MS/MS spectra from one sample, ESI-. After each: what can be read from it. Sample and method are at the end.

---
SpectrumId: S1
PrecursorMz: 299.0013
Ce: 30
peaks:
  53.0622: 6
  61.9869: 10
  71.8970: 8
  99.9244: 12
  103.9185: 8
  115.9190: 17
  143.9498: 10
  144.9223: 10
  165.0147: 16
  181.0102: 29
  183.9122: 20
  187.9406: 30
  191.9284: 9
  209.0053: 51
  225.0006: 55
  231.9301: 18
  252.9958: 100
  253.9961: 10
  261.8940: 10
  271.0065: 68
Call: Neutral losses: CO to 271.0065, CH2O2 to 252.9958, C2H2O3 to 225.0006. No confident formula. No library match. RT 59.0 min.

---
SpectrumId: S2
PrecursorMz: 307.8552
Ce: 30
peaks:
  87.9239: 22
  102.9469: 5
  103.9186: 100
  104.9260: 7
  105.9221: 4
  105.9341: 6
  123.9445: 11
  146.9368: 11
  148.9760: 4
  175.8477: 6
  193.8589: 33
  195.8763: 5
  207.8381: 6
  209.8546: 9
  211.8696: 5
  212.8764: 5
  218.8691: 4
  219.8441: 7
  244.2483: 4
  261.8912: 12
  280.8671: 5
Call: Reads as inorganic or metal-containing ion. (p = 0.80). RT 57.0 min.

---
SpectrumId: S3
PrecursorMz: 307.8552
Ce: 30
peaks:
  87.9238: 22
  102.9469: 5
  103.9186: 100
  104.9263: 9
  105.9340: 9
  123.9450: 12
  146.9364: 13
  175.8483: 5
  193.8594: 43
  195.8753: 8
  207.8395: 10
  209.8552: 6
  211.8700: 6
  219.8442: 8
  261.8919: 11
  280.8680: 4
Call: Reads as inorganic or metal-containing ion. (p = 0.80). RT 57.6 min.

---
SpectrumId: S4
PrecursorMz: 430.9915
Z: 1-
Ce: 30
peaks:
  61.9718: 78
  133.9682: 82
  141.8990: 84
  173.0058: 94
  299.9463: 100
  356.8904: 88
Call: Reads as inorganic or metal-containing ion. (p = 0.65). RT 58.4 min.

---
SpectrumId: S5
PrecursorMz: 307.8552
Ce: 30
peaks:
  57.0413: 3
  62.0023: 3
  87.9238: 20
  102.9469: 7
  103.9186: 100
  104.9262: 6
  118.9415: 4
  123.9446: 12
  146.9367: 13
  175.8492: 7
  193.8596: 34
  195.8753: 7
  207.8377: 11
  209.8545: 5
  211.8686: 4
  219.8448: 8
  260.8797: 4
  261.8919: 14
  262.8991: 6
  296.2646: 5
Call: Reads as inorganic or metal-containing ion. (p = 0.80). RT 59.0 min.

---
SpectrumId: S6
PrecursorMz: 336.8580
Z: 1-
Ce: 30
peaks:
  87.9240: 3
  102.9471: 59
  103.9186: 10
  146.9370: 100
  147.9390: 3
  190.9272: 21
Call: Reads as inorganic or metal-containing ion. (p = 0.80). RT 59.3 min.

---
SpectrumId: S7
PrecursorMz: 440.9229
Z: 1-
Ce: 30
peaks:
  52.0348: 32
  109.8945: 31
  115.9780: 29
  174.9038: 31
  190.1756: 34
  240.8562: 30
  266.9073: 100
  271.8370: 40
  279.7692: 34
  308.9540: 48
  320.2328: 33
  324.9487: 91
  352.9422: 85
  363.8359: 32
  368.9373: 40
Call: Reads as inorganic or metal-containing ion. (p = 0.65). RT 57.9 min.

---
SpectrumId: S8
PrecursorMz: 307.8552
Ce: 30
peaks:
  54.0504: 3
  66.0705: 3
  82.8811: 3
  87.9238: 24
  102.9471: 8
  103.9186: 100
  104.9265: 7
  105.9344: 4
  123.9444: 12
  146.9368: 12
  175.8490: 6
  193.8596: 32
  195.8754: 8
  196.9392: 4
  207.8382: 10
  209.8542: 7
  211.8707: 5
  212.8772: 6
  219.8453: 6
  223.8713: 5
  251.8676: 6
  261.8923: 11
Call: Reads as inorganic or metal-containing ion. (p = 0.80). RT 58.4 min.

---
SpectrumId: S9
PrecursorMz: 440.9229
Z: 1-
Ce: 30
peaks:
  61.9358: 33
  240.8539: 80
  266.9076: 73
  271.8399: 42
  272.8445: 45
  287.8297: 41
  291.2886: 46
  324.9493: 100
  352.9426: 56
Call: Reads as inorganic or metal-containing ion. (p = 0.80). RT 59.3 min.

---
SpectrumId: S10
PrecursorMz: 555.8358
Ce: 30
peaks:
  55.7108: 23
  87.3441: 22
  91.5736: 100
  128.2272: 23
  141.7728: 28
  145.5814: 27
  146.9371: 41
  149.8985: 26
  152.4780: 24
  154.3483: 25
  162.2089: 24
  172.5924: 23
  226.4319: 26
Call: Reads as inorganic or metal-containing ion. A better scan would help confirm this. (p = 0.78). RT 59.5 min.

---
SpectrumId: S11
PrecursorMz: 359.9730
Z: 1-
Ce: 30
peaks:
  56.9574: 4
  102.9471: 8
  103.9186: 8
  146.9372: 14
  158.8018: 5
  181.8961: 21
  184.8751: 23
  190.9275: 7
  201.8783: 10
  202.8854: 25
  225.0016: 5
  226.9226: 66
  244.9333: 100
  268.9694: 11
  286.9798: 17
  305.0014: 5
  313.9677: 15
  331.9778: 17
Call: Reads as inorganic or metal-containing ion. (p = 0.80). RT 57.3 min.

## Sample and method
Organism listed for the study: Reticulitermes speratus
MS platform: Q Exactive
Sample: isolate: SMC_MT548; organism: Reticulitermes speratus; tissue: Soldier midgut content
